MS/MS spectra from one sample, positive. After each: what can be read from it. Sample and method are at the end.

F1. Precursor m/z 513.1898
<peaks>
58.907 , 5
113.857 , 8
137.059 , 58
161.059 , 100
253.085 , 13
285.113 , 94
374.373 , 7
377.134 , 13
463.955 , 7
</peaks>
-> Ranked ion formulas (unconfirmed): C23H33N2O9S+, score 0.30. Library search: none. It comes off at 652 s.

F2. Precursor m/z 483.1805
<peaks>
77.984 , 4
83.993 , 3
107.049 , 5 <C7H7O+>
131.049 , 32 <C9H7O+>
137.060 , 21 <C8H9O2+>
161.060 , 6 <C10H9O2+>
221.790 , 4
229.087 , 16
253.087 , 5
255.101 , 100 <C16H15O3+>
269.780 , 4
293.081 , 6 <C18H13O4+>
358.147 , 9
</peaks>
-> Likely formula C30H26O6 ([M+H]+, ion C30H27O6+). It comes off at 653 s.

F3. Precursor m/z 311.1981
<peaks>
55.054 , 7 <C4H7+>
56.986 , 3
57.070 , 10 <C4H9+>
83.085 , 5 <C6H11+>
98.984 , 100
101.096 , 5 <C6H13O+>
143.010 , 8 <C7H4NaO2+>
199.073 , 17 <C11H12NaO2+>
216.216 , 5
293.211 , 28
</peaks>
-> Best ion formula, uncertain: C19H28NaO2+. Another ion of the same compound would help confirm this. It comes off at 657 s.

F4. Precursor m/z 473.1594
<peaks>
64.036 , 4
80.921 , 4
105.982 , 4
191.033 , 17
229.086 , 100 <C14H13O3+>
241.086 , 8 <C15H13O3+>
245.117 , 10 <C15H17O3+>
283.132 , 7 <C18H19O3+>
455.147 , 24 <C28H23O6+ (H2O lost)>
</peaks>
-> Best ion formula, uncertain: C28H25O7+. It comes off at 658 s.
Chance of each structure for C28H24O7 [M+H]+: O=C(OCC12C=CC(OC(=O)c3ccccc3)C(O)C1Cc1cc(O)ccc1O2)c1ccccc1, p=6%; CC1(C)C=Cc2c(ccc3c2OC(=O)C2C3C3c4c(ccc5ccc(=O)oc45)OC(C)(C)C23O)O1 (in silico), p=5%; not listed, p=89%

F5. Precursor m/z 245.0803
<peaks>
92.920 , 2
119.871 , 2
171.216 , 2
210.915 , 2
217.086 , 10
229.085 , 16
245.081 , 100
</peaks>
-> Best ion formula, uncertain: C14H13O4+. It comes off at 668 s.

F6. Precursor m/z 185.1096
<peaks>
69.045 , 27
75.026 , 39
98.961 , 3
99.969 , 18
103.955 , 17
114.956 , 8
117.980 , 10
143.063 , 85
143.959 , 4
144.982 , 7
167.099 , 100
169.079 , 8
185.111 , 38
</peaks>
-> Neutral losses: H2O to 167.099, C3H6 to 143.063. Low-mass fragments fit 69.045 C3H5N2+. No formula scored well. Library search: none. It comes off at 673 s.

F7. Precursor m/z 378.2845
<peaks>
64.916 , 4
75.026 , 55
89.960 , 4
93.036 , 7
100.112 , 85
118.032 , 8
129.091 , 51 <C7H13O2+>
162.960 , 6
171.138 , 100 <C10H19O2+>
176.228 , 5
178.217 , 4
217.150 , 5
250.796 , 6
286.220 , 30
304.230 , 6
</peaks>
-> Best ion formula, uncertain: C19H40NO6+. It comes off at 682 s.

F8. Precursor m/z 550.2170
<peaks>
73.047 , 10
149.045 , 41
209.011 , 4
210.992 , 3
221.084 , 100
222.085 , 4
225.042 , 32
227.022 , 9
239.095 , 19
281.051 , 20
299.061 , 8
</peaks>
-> Likely siloxane background ion. It comes off at 690 s.

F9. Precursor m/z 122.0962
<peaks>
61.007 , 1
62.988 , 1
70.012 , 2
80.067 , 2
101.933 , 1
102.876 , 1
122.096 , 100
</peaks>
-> Best ion formula, uncertain: C8H12N+. It comes off at 702 s.

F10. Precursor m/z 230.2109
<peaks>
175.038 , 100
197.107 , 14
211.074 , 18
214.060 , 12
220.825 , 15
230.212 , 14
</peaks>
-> Best ion formula, uncertain: C13H28NO2+. It comes off at 723 s.

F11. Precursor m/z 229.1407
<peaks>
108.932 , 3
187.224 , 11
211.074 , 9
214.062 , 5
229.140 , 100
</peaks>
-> The ion is C10H22NaO4+. Another ion of the same compound would help confirm this. It comes off at 766 s.

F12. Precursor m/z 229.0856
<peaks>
169.916 , 1
183.080 , 1 <C13H11O+ (CH2O2 lost)>
187.225 , 1
211.075 , 2 <C14H11O2+ (H2O lost)>
214.063 , 2 <C13H10O3+•>
229.085 , 100 <precursor>
</peaks>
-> Likely formula C14H12O3 ([M+H]+, ion C14H13O3+). It comes off at 770 s.
Chance of each structure for C14H12O3 [M+H]+: Seselin, CC1(C)C=Cc2c(ccc3ccc(=O)oc23)O1, p=8%; Cc1cc(O)c2c3c(c(=O)oc2c1)CCC=C3 (in silico), p=3%; not listed, p=89%

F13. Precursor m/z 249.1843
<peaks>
57.933 , 5
75.037 , 6
77.931 , 7
84.886 , 6
118.078 , 18 <C9H10+•>
161.096 , 100 <C11H13O+ (C5H12O lost)>
237.218 , 9
240.938 , 10
</peaks>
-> Best ion formula, uncertain: C16H25O2+. May be an in-source fragment. It comes off at 778 s.

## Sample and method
Listed for the study as a whole: Aspergillaceae sp., Meruliaceae sp.
Mass spectrometer: Q Exactive Plus
Sample: material: surface swab of wetted wood coupon (microbial growth); extract: ethanol swab extract; method: reverse phase LC-MS/MS, Q Exactive Plus
Project: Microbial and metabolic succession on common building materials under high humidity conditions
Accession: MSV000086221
